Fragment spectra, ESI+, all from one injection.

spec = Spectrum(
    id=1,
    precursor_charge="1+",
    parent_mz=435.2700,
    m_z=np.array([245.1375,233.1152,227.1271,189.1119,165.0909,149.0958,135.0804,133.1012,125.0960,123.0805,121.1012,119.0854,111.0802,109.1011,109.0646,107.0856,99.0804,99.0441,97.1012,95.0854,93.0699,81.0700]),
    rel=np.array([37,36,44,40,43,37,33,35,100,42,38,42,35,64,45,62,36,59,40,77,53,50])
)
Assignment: Fragments with one fitting formula: 135.0804 C9H11O+, 133.1012 C10H13+, 125.0960 C8H13O+, 123.0805 C8H11O+, 121.1012 C9H13+, 119.0854 C9H11+, 109.1011 C8H13+, 107.0856 C8H11+, 99.0804 C6H11O+, 99.0441 C5H7O2+, 97.1012 C7H13+, 95.0854 C7H11+, 93.0699 C7H9+, 81.0700 C6H9+. RT = 3.6 min

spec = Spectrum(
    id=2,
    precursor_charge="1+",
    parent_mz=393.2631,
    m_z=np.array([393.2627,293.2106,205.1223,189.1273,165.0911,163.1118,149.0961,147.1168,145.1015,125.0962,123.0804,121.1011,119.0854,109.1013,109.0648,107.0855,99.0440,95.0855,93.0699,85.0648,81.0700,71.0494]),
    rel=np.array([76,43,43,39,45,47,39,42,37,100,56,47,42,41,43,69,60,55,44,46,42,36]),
    annotation=["C23H37O5+ precursor","C18H29O3+ (C5H8O2 lost)","C13H17O2+ (C10H20O3 lost)","C13H17O+","C10H13O2+","C11H15O+","C10H13O+","C11H15+","C11H13+","C8H13O+","C8H11O+","C9H13+","C9H11+","C8H13+","C7H9O+","C8H11+","C5H7O2+","C7H11+","C7H9+","C5H9O+","C6H9+","C4H7O+"]
)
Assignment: The ion is C23H37O5+. This scan alone may not settle the call. Confidence 0.96. RT = 3.6 min

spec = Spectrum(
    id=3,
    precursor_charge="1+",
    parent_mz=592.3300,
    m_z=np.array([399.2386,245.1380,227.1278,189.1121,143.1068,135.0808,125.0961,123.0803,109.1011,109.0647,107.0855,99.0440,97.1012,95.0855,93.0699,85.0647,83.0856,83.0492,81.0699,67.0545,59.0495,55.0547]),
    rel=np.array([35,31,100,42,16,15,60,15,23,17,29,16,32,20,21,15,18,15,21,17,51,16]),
    annotation=["C21H35O7+ (C7H15NO5 lost)","C12H21O5+","C12H19O4+","C9H17O4+","C8H15O2+","C9H11O+","C8H13O+","C8H11O+","C8H13+","C7H9O+","C8H11+","C5H7O2+","C7H13+","C7H11+","C7H9+","C5H9O+","C6H11+","C5H7O+","C6H9+","C5H7+","C3H7O+","C4H7+"]
)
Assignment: Best ion formula, uncertain: C28H50NO12+. RT = 3.6 min

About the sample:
Source given for the study: environmental samples
Instrument: Q Exactive
Preparation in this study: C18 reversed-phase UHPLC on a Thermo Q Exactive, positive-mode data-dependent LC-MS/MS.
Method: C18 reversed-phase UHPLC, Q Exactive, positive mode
Study: EMP 500 Metabolomics
Accession: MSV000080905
